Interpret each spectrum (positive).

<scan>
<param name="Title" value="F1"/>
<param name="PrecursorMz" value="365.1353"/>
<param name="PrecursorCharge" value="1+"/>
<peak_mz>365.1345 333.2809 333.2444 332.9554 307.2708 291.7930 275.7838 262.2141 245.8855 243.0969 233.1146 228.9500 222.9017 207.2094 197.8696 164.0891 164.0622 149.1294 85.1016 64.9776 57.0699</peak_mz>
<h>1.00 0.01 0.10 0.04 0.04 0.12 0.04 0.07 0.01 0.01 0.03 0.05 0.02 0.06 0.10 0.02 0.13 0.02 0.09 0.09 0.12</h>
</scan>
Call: Fragments with one fitting formula: 85.1016 C6H13+, 57.0699 C4H9+.

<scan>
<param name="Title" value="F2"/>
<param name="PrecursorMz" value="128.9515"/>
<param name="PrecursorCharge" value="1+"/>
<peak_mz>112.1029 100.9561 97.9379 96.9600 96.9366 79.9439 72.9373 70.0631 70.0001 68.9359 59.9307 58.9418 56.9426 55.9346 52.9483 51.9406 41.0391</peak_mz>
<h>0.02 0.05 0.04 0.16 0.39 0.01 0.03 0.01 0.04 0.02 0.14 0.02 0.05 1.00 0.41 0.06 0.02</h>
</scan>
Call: Reads as inorganic or metal-containing ion.

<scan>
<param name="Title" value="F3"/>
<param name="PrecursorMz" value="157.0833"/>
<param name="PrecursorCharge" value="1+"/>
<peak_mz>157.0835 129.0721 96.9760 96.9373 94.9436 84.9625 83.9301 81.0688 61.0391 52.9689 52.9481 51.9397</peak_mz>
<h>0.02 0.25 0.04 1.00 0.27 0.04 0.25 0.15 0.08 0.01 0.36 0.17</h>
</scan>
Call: Reads as inorganic or metal-containing ion.

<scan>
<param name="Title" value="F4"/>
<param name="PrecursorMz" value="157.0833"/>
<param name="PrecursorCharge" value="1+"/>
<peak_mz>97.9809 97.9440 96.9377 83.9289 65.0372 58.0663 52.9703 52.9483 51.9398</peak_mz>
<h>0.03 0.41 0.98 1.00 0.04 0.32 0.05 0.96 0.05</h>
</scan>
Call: Reads as inorganic or metal-containing ion.

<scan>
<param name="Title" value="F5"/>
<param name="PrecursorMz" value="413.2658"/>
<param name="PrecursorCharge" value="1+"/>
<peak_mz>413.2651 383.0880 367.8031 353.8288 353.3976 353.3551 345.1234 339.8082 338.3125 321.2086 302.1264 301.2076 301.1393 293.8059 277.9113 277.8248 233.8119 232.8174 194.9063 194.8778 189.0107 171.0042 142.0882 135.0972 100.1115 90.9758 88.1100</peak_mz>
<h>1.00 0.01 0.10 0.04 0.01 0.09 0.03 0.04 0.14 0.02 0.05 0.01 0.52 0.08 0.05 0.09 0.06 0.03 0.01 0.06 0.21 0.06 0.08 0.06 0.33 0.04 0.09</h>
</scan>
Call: Tentatively Dioctyl Phthalate, CCCCCCCCOC(=O)c1ccccc1C(=O)OCCCCCCCC or a related isomer (C24H38O4, [M+Na]+).

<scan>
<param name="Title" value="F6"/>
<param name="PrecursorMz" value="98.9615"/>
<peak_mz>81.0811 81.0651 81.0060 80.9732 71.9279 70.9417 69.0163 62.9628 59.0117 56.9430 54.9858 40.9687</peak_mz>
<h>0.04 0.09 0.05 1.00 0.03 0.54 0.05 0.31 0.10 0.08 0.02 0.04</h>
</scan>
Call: Reads as inorganic or metal-containing ion.

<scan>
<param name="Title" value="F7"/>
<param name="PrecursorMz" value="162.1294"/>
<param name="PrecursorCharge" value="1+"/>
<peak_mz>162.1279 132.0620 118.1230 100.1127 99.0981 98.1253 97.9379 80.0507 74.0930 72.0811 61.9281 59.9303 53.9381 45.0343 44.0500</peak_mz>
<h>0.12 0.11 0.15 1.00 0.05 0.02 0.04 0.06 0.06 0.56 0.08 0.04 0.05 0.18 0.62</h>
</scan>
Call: Fragments with one fitting formula: 72.0811 C4H10N+, 44.0500 C2H6N+.

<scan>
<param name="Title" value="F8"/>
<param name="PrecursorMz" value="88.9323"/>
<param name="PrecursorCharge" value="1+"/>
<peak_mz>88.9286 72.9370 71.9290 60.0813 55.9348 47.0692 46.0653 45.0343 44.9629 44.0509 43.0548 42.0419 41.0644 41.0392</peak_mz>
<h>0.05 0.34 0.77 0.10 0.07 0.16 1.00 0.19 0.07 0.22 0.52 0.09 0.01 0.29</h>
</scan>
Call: Reads as iron adduct ion (FeHO2+).

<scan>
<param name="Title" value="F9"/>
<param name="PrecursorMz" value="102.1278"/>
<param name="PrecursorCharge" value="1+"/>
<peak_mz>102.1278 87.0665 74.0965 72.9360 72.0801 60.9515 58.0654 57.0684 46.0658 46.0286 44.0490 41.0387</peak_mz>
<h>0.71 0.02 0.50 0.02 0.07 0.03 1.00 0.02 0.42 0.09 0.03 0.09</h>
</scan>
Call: [M+H]+ of C6H15N, probably Triethylamine, CCN(CC)CC.
Chance of each structure for C6H15N [M+H]+: Triethylamine, CCN(CC)CC (0.80); something else (0.20)
Peak formulas, by exact mass: 41.0387: C3H5+ (C3H11N lost); 46.0658: C2H8N+ (C4H8 lost); 58.0654: C3H8N+ (C3H8 lost); 72.0801: C4H10N+ (C2H6 lost); 74.0965: C4H12N+ (C2H4 lost); 102.1278: precursor

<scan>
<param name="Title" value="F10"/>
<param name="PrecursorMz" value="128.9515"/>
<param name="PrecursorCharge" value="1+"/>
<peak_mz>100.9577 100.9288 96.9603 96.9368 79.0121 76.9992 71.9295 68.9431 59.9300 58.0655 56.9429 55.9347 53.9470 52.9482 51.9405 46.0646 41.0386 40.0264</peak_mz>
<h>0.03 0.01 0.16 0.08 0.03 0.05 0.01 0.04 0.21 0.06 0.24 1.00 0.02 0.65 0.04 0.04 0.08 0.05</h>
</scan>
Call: Reads as inorganic or metal-containing ion.

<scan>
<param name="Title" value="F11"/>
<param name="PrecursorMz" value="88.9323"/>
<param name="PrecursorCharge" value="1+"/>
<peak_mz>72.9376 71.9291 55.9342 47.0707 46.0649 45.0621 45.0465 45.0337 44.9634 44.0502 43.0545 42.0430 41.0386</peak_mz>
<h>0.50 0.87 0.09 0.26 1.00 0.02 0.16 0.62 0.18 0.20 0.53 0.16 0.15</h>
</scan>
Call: Reads as iron adduct ion (FeHO2+).

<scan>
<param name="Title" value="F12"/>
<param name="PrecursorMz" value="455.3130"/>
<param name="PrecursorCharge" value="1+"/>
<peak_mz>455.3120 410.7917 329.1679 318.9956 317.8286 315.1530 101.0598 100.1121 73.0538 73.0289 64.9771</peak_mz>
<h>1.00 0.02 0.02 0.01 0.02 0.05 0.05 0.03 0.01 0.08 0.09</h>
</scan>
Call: Fragments with one fitting formula: 101.0598 C5H9O2+, 100.1121 C6H14N+, 73.0289 C3H5O2+.

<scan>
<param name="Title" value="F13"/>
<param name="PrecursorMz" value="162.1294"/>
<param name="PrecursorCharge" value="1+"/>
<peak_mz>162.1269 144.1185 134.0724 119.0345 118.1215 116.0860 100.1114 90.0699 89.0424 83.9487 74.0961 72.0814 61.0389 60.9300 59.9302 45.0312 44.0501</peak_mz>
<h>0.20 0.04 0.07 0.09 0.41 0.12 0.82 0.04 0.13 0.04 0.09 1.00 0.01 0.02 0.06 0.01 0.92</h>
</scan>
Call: Fragments with one fitting formula: 100.1114 C6H14N+, 74.0961 C4H12N+, 44.0501 C2H6N+.

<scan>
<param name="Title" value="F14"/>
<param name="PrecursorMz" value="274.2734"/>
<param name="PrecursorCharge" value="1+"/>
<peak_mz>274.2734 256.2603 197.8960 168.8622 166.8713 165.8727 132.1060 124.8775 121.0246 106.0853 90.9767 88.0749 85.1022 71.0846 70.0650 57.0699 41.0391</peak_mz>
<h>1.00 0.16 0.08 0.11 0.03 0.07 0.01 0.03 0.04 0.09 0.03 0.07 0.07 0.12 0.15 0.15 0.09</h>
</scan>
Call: Likely formula C16H35NO2 ([M+H]+, ion C16H36NO2+).
Chance of each structure: Lauryldiethanolamine, CCCCCCCCCCCCN(CCO)CCO as [M+H]+ (0.39); Palmitic acid, CCCCCCCCCCCCCCCC(=O)O as [M+NH4]+ (0.06); something else (0.55)
Peak formulas, by exact mass: 41.0391: C3H5+; 57.0699: C4H9+; 70.0650: C4H8N+; 71.0846: C5H11+; 88.0749: C4H10NO+ (C12H26O lost); 106.0853: C4H12NO2+ (C12H24 lost); 274.2734: precursor

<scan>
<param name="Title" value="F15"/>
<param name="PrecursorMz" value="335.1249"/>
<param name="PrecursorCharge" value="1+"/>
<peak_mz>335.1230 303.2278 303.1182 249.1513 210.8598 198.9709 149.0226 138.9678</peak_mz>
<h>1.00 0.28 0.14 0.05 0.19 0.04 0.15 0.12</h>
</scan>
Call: Tentative composition C19H20NaO4+.

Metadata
Source: Homo sapiens
Acquired on: 6545 Q-TOF LC/MS
Dataset: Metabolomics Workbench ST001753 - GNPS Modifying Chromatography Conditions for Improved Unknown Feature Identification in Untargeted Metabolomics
